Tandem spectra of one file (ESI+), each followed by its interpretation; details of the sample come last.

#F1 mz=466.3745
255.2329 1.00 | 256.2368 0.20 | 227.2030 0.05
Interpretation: Tentatively CCCCCCCCCCCCCC(=O)OCCOCCOCCOCCOCCO or a related isomer (C24H48O7, [M+NH4]+). Class: Fatty Acyls. tR 318 s.
Peak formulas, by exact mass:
- 255.2329 = C16H31O2+
Chance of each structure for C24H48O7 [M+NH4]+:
- CCCCCCCCCCCCCC(=O)OCCOCCOCCOCCOCCO: 0.67
- not listed: 0.33

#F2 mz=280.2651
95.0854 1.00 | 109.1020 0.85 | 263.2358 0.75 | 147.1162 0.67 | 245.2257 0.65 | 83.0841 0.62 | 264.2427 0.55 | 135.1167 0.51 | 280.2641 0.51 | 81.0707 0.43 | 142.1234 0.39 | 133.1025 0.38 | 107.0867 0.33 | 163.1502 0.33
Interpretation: Likely the lipid FA 18:2 amide (C18H33NO, [M+H]+). A better scan would help confirm this. tR 324 s.
Peak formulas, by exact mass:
- 280.2641 = precursor
- 263.2358 = C18H31O+ loss of NH3
- 245.2257 = C18H29+ loss of H2O + NH3
- 147.1162 = C11H15+
- 142.1234 = C8H16NO+
- 135.1167 = C10H15+
- 109.1020 = C8H13+
- 107.0867 = C8H11+
- 95.0854 = C7H11+
- 81.0707 = C6H9+

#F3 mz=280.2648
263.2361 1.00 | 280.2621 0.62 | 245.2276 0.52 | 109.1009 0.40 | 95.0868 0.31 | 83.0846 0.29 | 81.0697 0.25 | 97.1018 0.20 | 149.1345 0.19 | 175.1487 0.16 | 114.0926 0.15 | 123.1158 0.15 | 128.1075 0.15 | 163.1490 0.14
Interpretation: Tentatively the lipid FA 18:2 amide (C18H33NO, [M+H]+). tR 325 s.
Peak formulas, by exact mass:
- 280.2621 = precursor
- 263.2361 = C18H31O+ loss of NH3
- 245.2276 = C18H29+ loss of H2O + NH3
- 163.1490 = C12H19+
- 128.1075 = C7H14NO+
- 109.1009 = C8H13+
- 97.1018 = C7H13+
- 83.0846 = C6H11+
- 81.0697 = C6H9+

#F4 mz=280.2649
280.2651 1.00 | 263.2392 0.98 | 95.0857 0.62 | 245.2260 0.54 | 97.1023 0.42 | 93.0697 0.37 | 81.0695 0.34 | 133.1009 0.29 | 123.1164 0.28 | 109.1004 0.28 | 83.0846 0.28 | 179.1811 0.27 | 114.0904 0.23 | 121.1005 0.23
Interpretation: Ion formula probably C18H34NO+. tR 326 s.
Peak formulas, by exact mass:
- 280.2651 = precursor
- 245.2260 = C18H29+ loss of H2O + NH3
- 133.1009 = C10H13+
- 123.1164 = C9H15+
- 121.1005 = C9H13+
- 114.0904 = C6H12NO+
- 109.1004 = C8H13+
- 97.1023 = C7H13+
- 95.0857 = C7H11+
- 93.0697 = C7H9+
- 83.0846 = C6H11+
- 81.0695 = C6H9+

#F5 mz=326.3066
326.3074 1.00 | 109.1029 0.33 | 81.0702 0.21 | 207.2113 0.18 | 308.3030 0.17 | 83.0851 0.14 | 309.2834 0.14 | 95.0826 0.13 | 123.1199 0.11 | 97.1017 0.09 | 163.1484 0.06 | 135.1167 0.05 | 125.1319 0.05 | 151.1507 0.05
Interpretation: Composition C20H40NO2+; not identified further. tR 330 s.

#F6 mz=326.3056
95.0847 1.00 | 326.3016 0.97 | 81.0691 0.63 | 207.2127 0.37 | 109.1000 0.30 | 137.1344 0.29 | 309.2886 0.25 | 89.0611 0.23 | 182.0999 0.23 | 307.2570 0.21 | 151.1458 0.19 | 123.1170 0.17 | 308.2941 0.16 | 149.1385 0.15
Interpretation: Losses from the precursor: H2O to 308.2941. Low-mass fragments fit 123.1170 C9H15+. tR 332 s.

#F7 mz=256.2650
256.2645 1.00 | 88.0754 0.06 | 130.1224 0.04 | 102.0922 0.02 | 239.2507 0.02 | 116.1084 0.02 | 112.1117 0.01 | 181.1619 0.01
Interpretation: C16H34NO+; most likely C16H33NO as [M+H]+. No structure assigned. tR 350 s.
Peak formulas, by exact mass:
- 256.2645 = precursor
- 130.1224 = C7H16NO+
- 112.1117 = C7H14N+
- 102.0922 = C5H12NO+
- 88.0754 = C4H10NO+

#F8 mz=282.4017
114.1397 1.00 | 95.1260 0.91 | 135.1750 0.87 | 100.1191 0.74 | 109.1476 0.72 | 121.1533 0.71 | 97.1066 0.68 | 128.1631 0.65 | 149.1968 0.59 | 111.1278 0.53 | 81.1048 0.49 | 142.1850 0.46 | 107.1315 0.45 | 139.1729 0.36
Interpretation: Not annotated. tR 358 s.

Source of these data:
Organism: Homo sapiens
Acquired on: maXis
Preparation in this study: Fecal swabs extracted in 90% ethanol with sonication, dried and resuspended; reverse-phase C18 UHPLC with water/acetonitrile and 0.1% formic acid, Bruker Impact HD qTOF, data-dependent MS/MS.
Material: feces (swab extract)
Extract: 90% ethanol
Dataset: AMG 500 09202016
Accession: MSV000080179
